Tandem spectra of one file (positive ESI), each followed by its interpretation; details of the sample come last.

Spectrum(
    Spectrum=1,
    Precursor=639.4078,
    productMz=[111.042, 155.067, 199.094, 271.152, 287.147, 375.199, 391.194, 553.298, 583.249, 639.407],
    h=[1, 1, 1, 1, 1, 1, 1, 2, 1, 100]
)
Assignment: Likely formula C33H60O10 ([M+Na]+, ion C33H60NaO10+). Estimated probability 0.87. Elutes at 10.7 min. CE 35.
Peak formulas, by exact mass: 639.407 C33H60NaO10+ (precursor); 553.298 C27H46NaO10+ (loss of C6H14); 391.194 C16H32NaO9+; 375.199 C16H32NaO8+; 287.147 C12H24NaO6+; 271.152 C12H24NaO5+; 199.094 C8H16NaO4+; 155.067 C6H12NaO3+; 111.042 C4H8NaO2+

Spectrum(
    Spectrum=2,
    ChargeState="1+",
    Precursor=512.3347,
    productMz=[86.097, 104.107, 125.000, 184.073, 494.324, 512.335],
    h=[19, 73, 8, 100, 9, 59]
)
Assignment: Tentatively the lipid LPC 16:0;O (C24H50NO8P, [M+H]+). Estimated probability 0.99. Elutes at 10.8 min. CE 35.
Peak formulas, by exact mass: 512.335 C24H51NO8P+ (precursor); 494.324 C24H49NO7P+ (loss of H2O); 184.073 C5H15NO4P+; 125.000 C2H6O4P+; 104.107 C5H14NO+; 86.097 C5H12N+

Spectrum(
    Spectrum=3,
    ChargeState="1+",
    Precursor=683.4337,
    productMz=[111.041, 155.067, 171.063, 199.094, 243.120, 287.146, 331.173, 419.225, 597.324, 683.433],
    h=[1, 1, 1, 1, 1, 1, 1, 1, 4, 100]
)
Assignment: Ion formula probably C35H64NaO11+. Estimated probability 0.65. Elutes at 10.8 min. CE 35.
Peak formulas, by exact mass: 683.433 C35H64NaO11+ (precursor); 597.324 C29H50NaO11+ (loss of C6H14); 419.225 C18H36NaO9+; 331.173 C14H28NaO7+; 287.146 C12H24NaO6+; 243.120 C10H20NaO5+; 199.094 C8H16NaO4+; 171.063 C6H12NaO4+; 155.067 C6H12NaO3+; 111.041 C4H8NaO2+

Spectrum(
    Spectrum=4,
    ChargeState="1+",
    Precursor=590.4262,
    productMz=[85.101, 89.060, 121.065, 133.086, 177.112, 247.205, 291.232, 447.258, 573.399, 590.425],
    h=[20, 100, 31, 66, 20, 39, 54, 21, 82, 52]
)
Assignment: [M+NH4]+ of C31H56O9; a weak lead is CCCCCCCCCc1ccc(OCCOCCOCCOCCOCCOCCOCCOCCO)cc1 or something close to it. Estimated probability 0.52. Elutes at 10.8 min. CE 35.
Ranked candidates for C31H56O9 [M+NH4]+: CCCCCCCCCc1ccc(OCCOCCOCCOCCOCCOCCOCCOCCO)cc1, p=0.30; CCCCCCC(C)(C)c1ccc(OCCOCCOCCOCCOCCOCCOCCOCCO)cc1, p=0.20; none of these, p=0.50
Peak formulas, by exact mass: 590.425 C31H60NO9+ (precursor); 573.399 C31H57O9+ (loss of NH3); 447.258 C22H39O9+; 291.232 C19H31O2+; 247.205 C17H27O+; 121.065 C8H9O+; 85.101 C6H13+

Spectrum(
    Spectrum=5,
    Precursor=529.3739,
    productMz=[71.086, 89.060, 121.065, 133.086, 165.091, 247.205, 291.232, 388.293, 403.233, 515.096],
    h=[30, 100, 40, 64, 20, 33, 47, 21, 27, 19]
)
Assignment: Likely formula C29H52O8 ([M+H]+, ion C29H53O8+). Estimated probability 0.94. Elutes at 10.8 min. CE 35.
Ranked candidates for C29H52O8 [M+H]+: CCCCCCCCCc1ccc(OCCOCCOCCOCCOCCOCCOCCO)cc1, p=0.22; CCCCCCC(C)(C)c1ccc(OCCOCCOCCOCCOCCOCCOCCO)cc1, p=0.15; none of these, p=0.63
Peak formulas, by exact mass: 403.233 C20H35O8+; 291.232 C19H31O2+; 247.205 C17H27O+; 165.091 C10H13O2+; 121.065 C8H9O+; 71.086 C5H11+

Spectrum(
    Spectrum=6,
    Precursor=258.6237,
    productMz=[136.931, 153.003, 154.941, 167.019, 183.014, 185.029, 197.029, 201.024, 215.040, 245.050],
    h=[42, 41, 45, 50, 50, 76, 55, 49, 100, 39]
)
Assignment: No confident match or formula. Elutes at 10.8 min. CE 35.

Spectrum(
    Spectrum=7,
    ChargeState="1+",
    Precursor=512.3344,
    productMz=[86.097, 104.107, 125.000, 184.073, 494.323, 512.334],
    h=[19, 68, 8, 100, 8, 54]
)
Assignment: Tentatively the lipid LPC 16:0;O (C24H50NO8P, [M+H]+). Estimated probability 0.99. Elutes at 10.8 min. CE 35.
Peak formulas, by exact mass: 512.334 C24H51NO8P+ (precursor); 494.323 C24H49NO7P+ (loss of H2O); 184.073 C5H15NO4P+; 125.000 C2H6O4P+; 104.107 C5H14NO+; 86.097 C5H12N+

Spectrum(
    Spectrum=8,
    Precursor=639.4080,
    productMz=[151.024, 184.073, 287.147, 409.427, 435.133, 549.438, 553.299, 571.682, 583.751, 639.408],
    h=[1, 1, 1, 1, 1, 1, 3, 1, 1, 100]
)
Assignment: Ion formula probably C33H60NaO10+. This scan alone may not settle the call. Elutes at 10.8 min. CE 35.

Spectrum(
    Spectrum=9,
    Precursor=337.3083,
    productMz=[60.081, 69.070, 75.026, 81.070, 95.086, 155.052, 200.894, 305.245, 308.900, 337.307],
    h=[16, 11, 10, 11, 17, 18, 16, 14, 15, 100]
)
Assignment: Small ions: 95.086 C7H11+, 81.070 C6H9+, 69.070 C5H9+, 60.081 C3H10N+. The spectrum may be mixed. Elutes at 10.8 min. CE 35.

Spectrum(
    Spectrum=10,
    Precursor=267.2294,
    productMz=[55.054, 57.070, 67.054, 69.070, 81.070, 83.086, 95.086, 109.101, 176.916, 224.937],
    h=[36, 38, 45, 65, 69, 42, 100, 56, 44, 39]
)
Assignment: Small ions: 67.054 C5H7+, 57.070 C4H9+, 55.054 C4H7+. The spectrum may be mixed. Elutes at 10.9 min. CE 35.

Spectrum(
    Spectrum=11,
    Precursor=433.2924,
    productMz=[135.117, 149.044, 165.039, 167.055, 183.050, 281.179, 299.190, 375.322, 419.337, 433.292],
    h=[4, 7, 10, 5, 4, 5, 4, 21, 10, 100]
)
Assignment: Small ions: 149.044 C5H9O5+, 135.117 C10H15+. The spectrum may be mixed. Elutes at 10.9 min. CE 35.

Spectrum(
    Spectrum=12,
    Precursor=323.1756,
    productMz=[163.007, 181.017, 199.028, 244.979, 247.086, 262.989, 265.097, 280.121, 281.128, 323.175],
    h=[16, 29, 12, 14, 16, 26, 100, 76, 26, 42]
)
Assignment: Likely 1,4-Bis(N-isopropylamino)anthraquinone, CC(C)Nc1ccc(NC(C)C)c2c1C(=O)c1ccccc1C2=O (C20H22N2O2, [M+H]+). Estimated probability 0.84. The spectrum may be mixed. Elutes at 10.9 min. CE 35.
Ranked candidates for C20H22N2O2 [M+H]+: 1,4-Bis(N-isopropylamino)anthraquinone, CC(C)Nc1ccc(NC(C)C)c2c1C(=O)c1ccccc1C2=O, p=0.84; none of these, p=0.16
Peak formulas, by exact mass: 323.175 C20H23N2O2+ (precursor); 281.128 C17H17N2O2+ (loss of C3H6); 280.121 C17H16N2O2+•; 265.097 C16H13N2O2+ (loss of C4H10)

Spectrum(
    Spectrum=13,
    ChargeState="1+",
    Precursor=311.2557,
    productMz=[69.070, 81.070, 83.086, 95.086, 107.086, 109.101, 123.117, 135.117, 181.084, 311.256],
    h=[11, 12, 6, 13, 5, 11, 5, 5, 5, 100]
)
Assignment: Likely formula C17H36O3 ([M+Na]+, ion C17H36NaO3+). This ion alone may not settle the call. Estimated probability 0.87. Elutes at 10.9 min. CE 35.
Peak formulas, by exact mass: 311.256 C17H36NaO3+ (precursor); 135.117 C10H15+; 123.117 C9H15+; 109.101 C8H13+; 107.086 C8H11+; 95.086 C7H11+; 83.086 C6H11+; 81.070 C6H9+; 69.070 C5H9+

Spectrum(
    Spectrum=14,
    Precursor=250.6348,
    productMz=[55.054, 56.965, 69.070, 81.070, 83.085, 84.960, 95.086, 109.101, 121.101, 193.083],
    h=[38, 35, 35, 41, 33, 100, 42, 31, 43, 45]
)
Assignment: No confident match or formula. The spectrum may be mixed. Elutes at 10.9 min. CE 35.

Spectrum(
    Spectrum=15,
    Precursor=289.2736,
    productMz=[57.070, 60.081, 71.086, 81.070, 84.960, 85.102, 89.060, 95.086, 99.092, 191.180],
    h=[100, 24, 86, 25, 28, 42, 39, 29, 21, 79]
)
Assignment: Likely formula C17H36O3 ([M+H]+, ion C17H37O3+). Estimated probability 0.88. Elutes at 10.9 min. CE 35.
Ranked candidates for C17H36O3 [M+H]+: 2-(2-tridecoxyethoxy)ethanol, CCCCCCCCCCCCCOCCOCCO, p=0.39; none of these, p=0.61
Peak formulas, by exact mass: 191.180 C14H23+ (loss of C3H14O3); 95.086 C7H11+; 85.102 C6H13+; 81.070 C6H9+; 71.086 C5H11+; 57.070 C4H9+

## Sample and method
Mass spectrometer: Thermo Orbitrap ID-X tribrid
Run type: pooled QC
This injection: material: Blood (plasma); chromatography: Reversed phase; Thermo Accucore C18 (100 2.1mm, 2.6um)
Data set: Metabolomics of COVID patients
